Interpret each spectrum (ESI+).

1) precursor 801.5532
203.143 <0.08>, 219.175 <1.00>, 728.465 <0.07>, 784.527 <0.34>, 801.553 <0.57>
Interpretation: Tentatively Irganox 3114, CC(C)(C)c1cc(Cn2c(=O)n(Cc3cc(C(C)(C)C)c(O)c(C(C)(C)C)c3)c(=O)n(Cc3cc(C(C)(C)C)c(O)c(C(C)(C)C)c3)c2=O)cc(C(C)(C)C)c1O (C48H69N3O6, [M+NH4]+). Class: Benzene and substituted derivatives. Estimated probability 0.66. Elutes at 5.5 min.
Fragment ions: 801.553 = precursor; 784.527 = C48H70N3O6+ (loss of NH3); 728.465 = C44H62N3O6+ (loss of C4H11N); 219.175 = C15H23O+; 203.143 = C14H19O+
Possible structures for C48H69N3O6 [M+NH4]+ (probability): Irganox 3114, CC(C)(C)c1cc(Cn2c(=O)n(Cc3cc(C(C)(C)C)c(O)c(C(C)(C)C)c3)c(=O)n(Cc3cc(C(C)(C)C)c(O)c(C(C)(C)C)c3)c2=O)cc(C(C)(C)C)c1O: 0.66; none of these: 0.34

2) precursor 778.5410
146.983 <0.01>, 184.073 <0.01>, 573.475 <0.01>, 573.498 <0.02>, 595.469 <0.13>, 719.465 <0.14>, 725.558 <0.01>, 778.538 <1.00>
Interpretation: Ion formula probably C42H78NNaO8P+. Estimated probability 0.51. Elutes at 5.8 min.
Fragment ions: 778.538 = precursor; 719.465 = C39H69NaO8P+ (loss of C3H9N); 146.983 = C2H5NaO4P+

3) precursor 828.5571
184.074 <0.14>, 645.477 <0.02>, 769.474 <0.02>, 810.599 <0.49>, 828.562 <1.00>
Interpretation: Ion formula probably C48H79NO8P+. Elutes at 5.4 min.

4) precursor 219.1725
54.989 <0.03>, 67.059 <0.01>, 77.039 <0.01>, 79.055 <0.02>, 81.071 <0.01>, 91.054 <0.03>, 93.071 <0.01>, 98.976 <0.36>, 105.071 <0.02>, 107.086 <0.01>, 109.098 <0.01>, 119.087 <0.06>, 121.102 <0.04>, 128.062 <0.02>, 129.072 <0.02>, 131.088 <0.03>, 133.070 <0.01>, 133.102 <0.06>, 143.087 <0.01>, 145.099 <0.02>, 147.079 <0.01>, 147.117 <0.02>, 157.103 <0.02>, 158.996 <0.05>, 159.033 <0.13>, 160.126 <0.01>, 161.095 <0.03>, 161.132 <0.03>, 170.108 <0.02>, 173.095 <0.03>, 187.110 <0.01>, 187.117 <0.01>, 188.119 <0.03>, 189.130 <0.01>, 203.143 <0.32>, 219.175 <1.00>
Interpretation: By mass alone: 161.132 C12H17+. No confident formula. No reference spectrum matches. Elutes at 5.6 min.

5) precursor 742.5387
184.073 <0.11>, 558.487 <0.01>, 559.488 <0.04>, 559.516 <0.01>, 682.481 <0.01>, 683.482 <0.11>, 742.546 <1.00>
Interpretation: Ion formula probably C41H77NO8P+. Class: Glycerophospholipids. Estimated probability 0.80. Elutes at 5.5 min.
Fragment ions: 742.546 = precursor; 682.481 = C38H69NO7P+ (loss of C3H8O); 184.073 = C5H15NO4P+

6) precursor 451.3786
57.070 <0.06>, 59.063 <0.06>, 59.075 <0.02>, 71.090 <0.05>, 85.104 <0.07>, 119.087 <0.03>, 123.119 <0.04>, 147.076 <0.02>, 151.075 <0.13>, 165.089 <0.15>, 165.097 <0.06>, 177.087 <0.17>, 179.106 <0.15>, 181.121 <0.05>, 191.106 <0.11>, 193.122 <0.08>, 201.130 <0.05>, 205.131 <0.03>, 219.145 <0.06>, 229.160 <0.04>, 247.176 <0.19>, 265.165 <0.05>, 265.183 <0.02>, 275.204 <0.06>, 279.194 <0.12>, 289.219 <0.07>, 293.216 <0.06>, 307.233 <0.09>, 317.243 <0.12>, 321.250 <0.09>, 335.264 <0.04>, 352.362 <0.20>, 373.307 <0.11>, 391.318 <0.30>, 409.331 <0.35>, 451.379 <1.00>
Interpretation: Neutral losses: C3H6 to 409.331. By mass alone: 147.076 C5H11N2O3+, 119.087 C9H11+, 57.070 C4H9+. No confident formula. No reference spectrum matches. Elutes at 5.5 min.

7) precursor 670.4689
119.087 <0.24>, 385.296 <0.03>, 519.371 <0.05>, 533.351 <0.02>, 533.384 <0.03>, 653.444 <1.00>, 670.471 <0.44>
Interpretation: Ion C40H64NO7+, likely [M+NH4]+ of C40H60O7; structure open. Estimated probability 0.79. Elutes at 5.3 min.
Fragment ions: 670.471 = precursor; 653.444 = C40H61O7+ (loss of NH3); 519.371 = C31H51O6+; 119.087 = C9H11+
Possible structures for C40H60O7 [M+NH4]+ (probability): CCCCCCCCCCCCCCCCCC(=O)OCC(O)C1OC(c2ccc(C)cc2)OC2COC(c3ccc(C)cc3)OC21: 0.30; CCCCCCCCCCCCCCCCCC(=O)OCC(O)C1OC(c2ccc(C)c(C)c2)OC2COC(c3ccccc3)OC21 (in silico): 0.03; CCCCCCCCCCCCCCCC(=O)OCC(O)C1OC(c2ccc(CC)cc2)OC2COC(c3ccc(CC)cc3)OC21 (in silico): 0.03; none of these: 0.64

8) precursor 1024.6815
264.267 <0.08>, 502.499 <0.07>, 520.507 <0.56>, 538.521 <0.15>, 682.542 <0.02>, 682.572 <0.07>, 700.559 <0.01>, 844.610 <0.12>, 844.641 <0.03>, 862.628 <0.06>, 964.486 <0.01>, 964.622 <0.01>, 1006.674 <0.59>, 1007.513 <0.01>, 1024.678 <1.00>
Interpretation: Tentatively iGb3Cer d18:1/16:0, CCCCCCCCCCCCCC=CC(O)C(COC1OC(CO)C(OC2OC(CO)C(O)C(OC3OC(CO)C(O)C(O)C3O)C2O)C(O)C1O)NC(=O)CCCCCCCCCCCCCCC or a related isomer (C52H97NO18, [M+H]+). Class: Sphingolipids. Estimated probability 0.53. Elutes at 5.6 min.
Fragment ions: 1024.678 = precursor; 1006.674 = C52H96NO17+ (loss of H2O); 862.628 = C46H88NO13+; 844.641 = C43H90NO14+; 502.499 = C34H64NO+
Possible structures for C52H97NO18 [M+H]+ (probability): CCCCCCCCCCCCCC=CC(O)C(COC1OC(CO)C(OC2OC(CO)C(OC3OC(CO)C(O)C(O)C3O)C(O)C2O)C(O)C1O)NC(=O)CCCCCCCCCCCCCCC: 0.27; iGb3Cer d18:1/16:0, CCCCCCCCCCCCCC=CC(O)C(COC1OC(CO)C(OC2OC(CO)C(O)C(OC3OC(CO)C(O)C(O)C3O)C2O)C(O)C1O)NC(=O)CCCCCCCCCCCCCCC: 0.07; CCCCCCCCCCCCCC=CC(O)C(COC1OC(COC2OC(COC3OC(CO)C(O)C(O)C3O)C(O)C(O)C2O)C(O)C(O)C1O)NC(=O)CCCCCCCCCCCCCCC: 0.04; none of these: 0.62

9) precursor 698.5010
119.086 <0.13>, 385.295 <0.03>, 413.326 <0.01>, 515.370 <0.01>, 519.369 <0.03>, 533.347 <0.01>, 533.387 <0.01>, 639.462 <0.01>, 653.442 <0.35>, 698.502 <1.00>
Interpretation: Neutral losses: C2H7N to 653.442. By mass alone: 119.086 C9H11+. Tentative formulas, best first: C42H68NO7+ (score 0.47, explains 96%). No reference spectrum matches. Elutes at 5.3 min.

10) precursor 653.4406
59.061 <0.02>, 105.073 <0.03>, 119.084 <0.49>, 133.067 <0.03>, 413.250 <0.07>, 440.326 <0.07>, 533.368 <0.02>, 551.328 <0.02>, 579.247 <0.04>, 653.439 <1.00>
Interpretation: Ion formula probably C40H61O7+. Another ion of the same compound would help confirm this. Elutes at 5.4 min.

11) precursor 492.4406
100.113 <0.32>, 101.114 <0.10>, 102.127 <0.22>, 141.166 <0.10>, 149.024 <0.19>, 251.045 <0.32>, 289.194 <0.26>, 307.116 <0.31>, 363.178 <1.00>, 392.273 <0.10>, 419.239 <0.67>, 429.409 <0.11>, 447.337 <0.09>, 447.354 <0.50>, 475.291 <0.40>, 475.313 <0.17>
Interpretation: Ion formula probably C31H58NO3+. A better scan would help confirm this. Elutes at 5.5 min.

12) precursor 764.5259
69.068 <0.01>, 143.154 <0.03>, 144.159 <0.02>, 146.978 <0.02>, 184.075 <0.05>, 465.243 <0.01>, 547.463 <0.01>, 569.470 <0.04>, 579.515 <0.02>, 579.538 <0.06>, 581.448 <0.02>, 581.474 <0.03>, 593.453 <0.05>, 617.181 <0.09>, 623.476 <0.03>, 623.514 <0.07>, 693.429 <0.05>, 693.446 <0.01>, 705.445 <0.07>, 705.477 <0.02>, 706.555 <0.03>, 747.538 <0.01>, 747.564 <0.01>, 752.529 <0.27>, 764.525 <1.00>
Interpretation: Ion formula probably C41H76NNaO8P+. A better scan would help confirm this. Elutes at 5.5 min.

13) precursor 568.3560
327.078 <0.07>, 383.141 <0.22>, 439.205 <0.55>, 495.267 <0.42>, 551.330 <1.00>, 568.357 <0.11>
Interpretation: Ion C34H51NO4P+, likely [M+NH4]+ of C34H47O4P; structure open. Estimated probability 0.90. Elutes at 5.5 min.
Fragment ions: 568.357 = precursor; 551.330 = C34H48O4P+ (loss of NH3); 495.267 = C30H40O4P+ (loss of C4H11N); 439.205 = C26H32O4P+; 383.141 = C22H24O4P+; 327.078 = C18H16O4P+
Possible structures for C34H47O4P [M+NH4]+ (probability): bis(2,4-ditert-butylphenyl) phenyl phosphate, CC(C)(C)c1ccc(OP(=O)(Oc2ccccc2)Oc2ccc(C(C)(C)C)cc2C(C)(C)C)c(C(C)(C)C)c1: 0.22; CC(C)(C)c1ccc(OP(=O)(Oc2ccc(C(C)(C)C)cc2)Oc2ccc(C(C)(C)C)cc2C(C)(C)C)cc1 (in silico): 0.12; none of these: 0.66

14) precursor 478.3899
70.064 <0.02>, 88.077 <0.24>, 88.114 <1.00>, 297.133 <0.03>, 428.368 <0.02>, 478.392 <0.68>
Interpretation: Ion formula probably C29H52NO4+. A better scan would help confirm this. Elutes at 5.4 min.

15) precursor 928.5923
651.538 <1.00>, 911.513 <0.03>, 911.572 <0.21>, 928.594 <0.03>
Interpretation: Ion C49H87NO13P+, likely [M+NH4]+ of C49H83O13P; structure open. Estimated probability 0.76. Elutes at 5.8 min.
Fragment ions: 928.594 = precursor; 911.572 = C49H84O13P+ (loss of NH3)

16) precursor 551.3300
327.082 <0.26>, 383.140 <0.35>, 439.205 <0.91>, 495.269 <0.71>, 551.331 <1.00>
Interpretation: Tentatively bis(2,4-ditert-butylphenyl) phenyl phosphate, CC(C)(C)c1ccc(OP(=O)(Oc2ccccc2)Oc2ccc(C(C)(C)C)cc2C(C)(C)C)c(C(C)(C)C)c1 (C34H47O4P, [M+H]+). Class: Organic phosphoric acids and derivatives. Estimated probability 0.55. Elutes at 5.6 min.
Fragment ions: 551.331 = precursor; 495.269 = C30H40O4P+ (loss of C4H8); 439.205 = C26H32O4P+; 383.140 = C22H24O4P+
Possible structures for C34H47O4P [M+H]+ (probability): bis(2,4-ditert-butylphenyl) phenyl phosphate, CC(C)(C)c1ccc(OP(=O)(Oc2ccccc2)Oc2ccc(C(C)(C)C)cc2C(C)(C)C)c(C(C)(C)C)c1: 0.55; none of these: 0.45

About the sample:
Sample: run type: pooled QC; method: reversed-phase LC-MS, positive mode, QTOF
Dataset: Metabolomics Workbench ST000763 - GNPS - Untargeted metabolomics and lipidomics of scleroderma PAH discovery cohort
